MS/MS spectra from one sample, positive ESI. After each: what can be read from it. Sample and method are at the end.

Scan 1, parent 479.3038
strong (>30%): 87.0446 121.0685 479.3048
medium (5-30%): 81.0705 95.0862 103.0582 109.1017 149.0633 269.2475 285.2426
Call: By mass alone: 109.1017 C8H13+, 95.0862 C7H11+, 87.0446 C4H7O2+, 81.0705 C6H9+. Ranked ion formulas (unconfirmed): C24H47O7S+, score 0.80. If right, neutral C24H46O7S, [M+H]+. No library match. It comes off at 592 s.

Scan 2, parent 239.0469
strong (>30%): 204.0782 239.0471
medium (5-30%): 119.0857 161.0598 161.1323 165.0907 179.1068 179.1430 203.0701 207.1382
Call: Neutral losses: HCl to 203.0701. By mass alone: 119.0857 C9H11+. No formula scored well. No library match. It comes off at 557 s.

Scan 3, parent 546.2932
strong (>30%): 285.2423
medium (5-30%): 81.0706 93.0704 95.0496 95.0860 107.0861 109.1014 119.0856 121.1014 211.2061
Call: Assigned ions: 285.2423 C17H33O3+, 211.2061 C14H27O+. Tentatively the lipid SQMG 14:0 (C23H44O11S, [M+NH4]+). It comes off at 577 s.

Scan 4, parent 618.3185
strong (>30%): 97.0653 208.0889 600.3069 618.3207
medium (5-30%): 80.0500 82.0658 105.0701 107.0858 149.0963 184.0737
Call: By mass alone: 149.0963 C10H13O+, 107.0858 C8H11+, 105.0701 C8H9+, 97.0653 C6H9O+, 82.0658 C5H8N+, 80.0500 C5H6N+. Ranked ion formulas (unconfirmed): C35H44N3O7+, score 0.18; C26H54NO11P2+, score 0.12. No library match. It comes off at 579 s.

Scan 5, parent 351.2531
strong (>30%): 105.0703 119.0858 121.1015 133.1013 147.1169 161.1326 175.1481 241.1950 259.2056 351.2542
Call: Fragments: 259.2056 C18H27O+, 241.1950 C18H25+, 175.1481 C13H19+, 161.1326 C12H17+, 147.1169 C11H15+, 119.0858 C9H11+. Ion C21H35O4+, likely [M+H]+ of C21H34O4; structure open. It comes off at 591 s.

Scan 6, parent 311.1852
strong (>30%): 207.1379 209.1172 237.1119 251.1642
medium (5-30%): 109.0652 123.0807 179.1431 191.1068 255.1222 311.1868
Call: Neutral losses: C2H4O2 to 251.1642, C5H8O4 to 179.1431. Ion C17H27O5+, likely [M+H]+ of C17H26O5; structure open. It comes off at 558 s.

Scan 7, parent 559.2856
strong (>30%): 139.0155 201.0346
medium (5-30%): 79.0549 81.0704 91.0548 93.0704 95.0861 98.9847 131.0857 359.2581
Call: Fragments: 359.2581 C23H35O3+, 139.0155 C3H8O4P+, 93.0704 C7H9+. Ion formula probably C28H48O7PS+. It comes off at 581 s.

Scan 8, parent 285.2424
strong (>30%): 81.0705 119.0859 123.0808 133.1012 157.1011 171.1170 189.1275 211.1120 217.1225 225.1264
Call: Ion formula C17H33O3+; adduct and structure open. A better scan would help confirm this. It comes off at 583 s.

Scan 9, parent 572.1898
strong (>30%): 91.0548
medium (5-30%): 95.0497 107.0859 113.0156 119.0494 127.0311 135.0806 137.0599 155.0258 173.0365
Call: By mass alone: 135.0806 C9H11O+, 107.0859 C8H11+, 95.0497 C6H7O+, 91.0548 C7H7+. Commonly read as 91.0548 (benzyl or tropylium), though other structures fit. Ranked ion formulas (unconfirmed): C25H35NO12P+, score 0.20. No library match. It comes off at 594 s.

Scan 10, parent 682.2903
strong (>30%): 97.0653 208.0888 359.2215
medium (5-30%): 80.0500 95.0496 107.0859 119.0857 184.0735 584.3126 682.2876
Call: By mass alone: 119.0857 C9H11+, 107.0859 C8H11+, 97.0653 C6H9O+, 95.0496 C6H7O+, 80.0500 C5H6N+. No formula scored well. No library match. It comes off at 564 s.

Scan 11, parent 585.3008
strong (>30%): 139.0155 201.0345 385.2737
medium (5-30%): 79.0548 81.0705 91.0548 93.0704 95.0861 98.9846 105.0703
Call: By mass alone: 105.0703 C8H9+, 95.0861 C7H11+, 93.0704 C7H9+, 91.0548 C7H7+, 81.0705 C6H9+, 79.0548 C6H7+. No formula scored well. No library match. It comes off at 597 s.

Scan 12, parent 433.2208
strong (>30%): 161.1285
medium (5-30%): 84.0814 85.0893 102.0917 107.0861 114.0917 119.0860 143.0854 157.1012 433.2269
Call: By mass alone: 143.0854 C11H11+, 119.0860 C9H11+, 114.0917 C6H12NO+, 107.0861 C8H11+, 102.0917 C5H12NO+, 84.0814 C5H10N+. Commonly read as 84.0814 (lysine or pipecolate immonium), though other structures fit. No formula scored well. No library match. It comes off at 556 s.

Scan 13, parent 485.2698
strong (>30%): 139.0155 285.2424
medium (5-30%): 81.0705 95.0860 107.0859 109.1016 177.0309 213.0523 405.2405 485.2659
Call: By mass alone: 109.1016 C8H13+, 107.0859 C8H11+, 95.0860 C7H11+, 81.0705 C6H9+. No formula scored well. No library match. It comes off at 583 s.

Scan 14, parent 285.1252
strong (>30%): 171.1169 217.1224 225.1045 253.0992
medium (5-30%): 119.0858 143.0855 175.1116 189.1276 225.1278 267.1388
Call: Neutral losses: CH4O to 253.0992, C2H4O2 to 225.1045. Fragments: 253.0992 C14H18ClO2+, 225.1045 C13H18ClO+, 171.1169 C13H15+. Ion formula probably C15H22ClO3+. It comes off at 578 s.

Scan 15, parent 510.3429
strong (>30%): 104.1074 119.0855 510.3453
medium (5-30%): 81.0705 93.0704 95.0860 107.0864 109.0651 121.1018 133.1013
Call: Peaks explained: 121.1018 C9H13+, 119.0855 C9H11+, 109.0651 C7H9O+, 104.1074 C5H14NO+, 95.0860 C7H11+, 81.0705 C6H9+. [M+H]+ of C28H47NO7; a weak lead is LDGCC 18:4, CCC=CCC=CCC=CCC=CCCCCC(=O)OCC(O)COC(OCC[N+](C)(C)C)C(=O)[O-] or something close to it. It comes off at 575 s.

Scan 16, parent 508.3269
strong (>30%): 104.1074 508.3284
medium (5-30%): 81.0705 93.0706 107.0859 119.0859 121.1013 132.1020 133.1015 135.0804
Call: Ion formula probably C28H46NO7+. A better scan would help confirm this. It comes off at 573 s.

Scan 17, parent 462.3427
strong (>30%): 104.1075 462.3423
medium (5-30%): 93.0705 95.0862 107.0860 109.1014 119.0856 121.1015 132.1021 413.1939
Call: Assigned ions: 132.1021 C6H14NO2+, 121.1015 C9H13+, 109.1014 C8H13+, 107.0860 C8H11+, 104.1075 C5H14NO+, 95.0862 C7H11+. [M+H]+ of C24H47NO7; a weak lead is LDGCC 14:0, CCCCCCCCCCCCCC(=O)OCC(O)COC(OCC[N+](C)(C)C)C(=O)[O-] or something close to it. It comes off at 592 s.
Structure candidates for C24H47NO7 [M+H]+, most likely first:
LDGCC 14:0, CCCCCCCCCCCCCC(=O)OCC(O)COC(OCC[N+](C)(C)C)C(=O)[O-], p=0.42
something else, p=0.58

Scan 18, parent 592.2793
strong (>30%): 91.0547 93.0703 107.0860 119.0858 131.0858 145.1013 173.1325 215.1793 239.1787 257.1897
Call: By mass alone: 173.1325 C13H17+, 131.0858 C10H11+, 119.0858 C9H11+, 107.0860 C8H11+, 93.0703 C7H9+, 91.0547 C7H7+. Commonly read as 91.0547 (benzyl or tropylium), though other structures fit. No formula scored well. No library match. It comes off at 562 s.

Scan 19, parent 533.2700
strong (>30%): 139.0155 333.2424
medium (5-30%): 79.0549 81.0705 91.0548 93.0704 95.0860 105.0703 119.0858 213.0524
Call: By mass alone: 119.0858 C9H11+, 105.0703 C8H9+, 95.0860 C7H11+, 93.0704 C7H9+, 91.0548 C7H7+, 81.0705 C6H9+, 79.0549 C6H7+. Commonly read as 91.0548 (benzyl or tropylium), though other structures fit. Ranked ion formulas (unconfirmed): C26H46O7PS+, score 0.10. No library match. It comes off at 570 s.

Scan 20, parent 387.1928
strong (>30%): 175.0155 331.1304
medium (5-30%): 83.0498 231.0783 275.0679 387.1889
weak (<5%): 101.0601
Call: Neutral losses: C4H8 to 331.1304. Peaks explained: 331.1304 C17H19N2O5+, 275.0679 C13H11N2O5+. Ion formula probably C21H27N2O5+. It comes off at 573 s.

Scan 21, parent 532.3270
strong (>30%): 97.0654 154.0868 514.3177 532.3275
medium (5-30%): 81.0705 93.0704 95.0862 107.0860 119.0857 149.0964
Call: Neutral losses: H2O to 514.3177. Ion formula C30H46NO7+; adduct and structure open. A better scan would help confirm this. It comes off at 566 s.

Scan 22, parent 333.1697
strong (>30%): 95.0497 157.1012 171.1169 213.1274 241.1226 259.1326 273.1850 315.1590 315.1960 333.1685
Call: Neutral losses: C6H10O5 to 171.1169. Main product ions: 315.1590 C19H23O4+, 241.1226 C16H17O2+, 213.1274 C15H17O+, 171.1169 C13H15+, 95.0497 C6H7O+. Ion formula C19H25O5+; adduct and structure open. It comes off at 557 s.

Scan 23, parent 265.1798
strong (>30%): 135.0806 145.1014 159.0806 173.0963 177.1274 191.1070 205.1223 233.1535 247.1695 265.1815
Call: Neutral losses: H2O to 247.1695, CH4O to 233.1535. Peaks explained: 247.1695 C16H23O2+, 205.1223 C13H17O2+, 191.1070 C12H15O2+, 135.0806 C9H11O+. Ion formula C16H25O3+; adduct and structure open. It comes off at 576 s.

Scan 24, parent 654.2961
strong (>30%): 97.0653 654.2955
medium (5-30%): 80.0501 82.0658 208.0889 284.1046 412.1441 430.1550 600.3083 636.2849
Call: By mass alone: 97.0653 C6H9O+, 82.0658 C5H8N+, 80.0501 C5H6N+. No formula scored well. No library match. It comes off at 593 s.

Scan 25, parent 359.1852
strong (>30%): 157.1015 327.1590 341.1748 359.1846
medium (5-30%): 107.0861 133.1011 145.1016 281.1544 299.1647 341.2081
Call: Neutral losses: H2O to 341.1748, CH4O to 327.1590, C2H4O2 to 299.1647. Ion formula C21H27O5+; adduct and structure open. A better scan would help confirm this. It comes off at 551 s.

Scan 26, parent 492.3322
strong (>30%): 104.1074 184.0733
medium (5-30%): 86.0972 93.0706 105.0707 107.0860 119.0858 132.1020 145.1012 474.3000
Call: Ranked ion formulas (unconfirmed): C28H46NO6+, score 0.90. If C28H46NO6+: peaks explained: 132.1020 C6H14NO2+, 104.1074 C5H14NO+. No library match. It comes off at 572 s.

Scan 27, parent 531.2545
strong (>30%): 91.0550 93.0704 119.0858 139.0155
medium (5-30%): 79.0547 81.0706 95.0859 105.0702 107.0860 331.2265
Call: By mass alone: 119.0858 C9H11+, 107.0860 C8H11+, 105.0702 C8H9+, 95.0859 C7H11+, 93.0704 C7H9+, 91.0550 C7H7+, 81.0706 C6H9+, 79.0547 C6H7+. Commonly read as 91.0550 (benzyl or tropylium), though other structures fit. Ranked ion formulas (unconfirmed): C27H40NaO9+, score 0.13. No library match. It comes off at 563 s.

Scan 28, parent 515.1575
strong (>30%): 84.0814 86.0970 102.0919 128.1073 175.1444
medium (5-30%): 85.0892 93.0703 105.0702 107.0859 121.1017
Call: By mass alone: 128.1073 C7H14NO+, 121.1017 C9H13+, 107.0859 C8H11+, 105.0702 C8H9+, 102.0919 C5H12NO+, 93.0703 C7H9+, 86.0970 C5H12N+, 84.0814 C5H10N+. Commonly read as 86.0970 (leucine or isoleucine immonium), 84.0814 (lysine or pipecolate immonium), though other structures fit. No formula scored well. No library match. It comes off at 583 s.

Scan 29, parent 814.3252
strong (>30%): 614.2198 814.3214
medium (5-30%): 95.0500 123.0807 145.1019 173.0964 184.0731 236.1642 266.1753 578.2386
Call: By mass alone: 123.0807 C8H11O+, 95.0500 C6H7O+. No formula scored well. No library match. It comes off at 585 s.

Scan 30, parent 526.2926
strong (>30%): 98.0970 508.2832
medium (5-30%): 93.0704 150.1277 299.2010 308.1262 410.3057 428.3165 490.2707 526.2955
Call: Neutral losses: H2O to 508.2832, H3PO4 to 428.3165. Main product ions: 508.2832 C27H43NO6P+, 428.3165 C27H42NO3+, 299.2010 C20H27O2+, 150.1277 C10H16N+, 98.0970 C6H12N+, 93.0704 C7H9+. Ion C27H45NO7P+, likely [M+H]+ of C27H44NO7P; structure open. It comes off at 557 s.

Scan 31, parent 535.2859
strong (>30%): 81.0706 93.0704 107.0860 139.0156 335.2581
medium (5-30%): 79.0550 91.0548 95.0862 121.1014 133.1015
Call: Ion formula probably C27H44NaO9+. This ion alone may not settle the call. It comes off at 589 s.

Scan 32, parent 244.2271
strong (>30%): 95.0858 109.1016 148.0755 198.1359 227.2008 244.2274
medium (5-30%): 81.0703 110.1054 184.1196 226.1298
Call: Neutral losses: NH3 to 227.2008. Ion formula C14H30NO2+; adduct and structure open. A better scan would help confirm this. It comes off at 590 s.

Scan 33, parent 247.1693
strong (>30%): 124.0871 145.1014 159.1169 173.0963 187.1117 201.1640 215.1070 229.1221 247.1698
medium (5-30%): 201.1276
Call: Neutral losses: CH2O2 to 201.1640, C2H6O to 201.1276. Fragment formulas: 201.1640 C15H21+, 201.1276 C14H17O+, 187.1117 C13H15O+, 159.1169 C12H15+. Ion formula C16H23O2+; adduct and structure open. It comes off at 569 s.

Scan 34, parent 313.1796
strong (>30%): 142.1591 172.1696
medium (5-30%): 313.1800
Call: Ion formula probably C20H25O3+. Much of the strong signal is not assigned to this ion. It comes off at 569 s.

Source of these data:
Source given for the study: environmental samples
MS platform: Q Exactive
Preparation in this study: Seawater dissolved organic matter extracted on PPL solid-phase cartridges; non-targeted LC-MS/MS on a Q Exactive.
Extract: PPL solid-phase extraction
Setting: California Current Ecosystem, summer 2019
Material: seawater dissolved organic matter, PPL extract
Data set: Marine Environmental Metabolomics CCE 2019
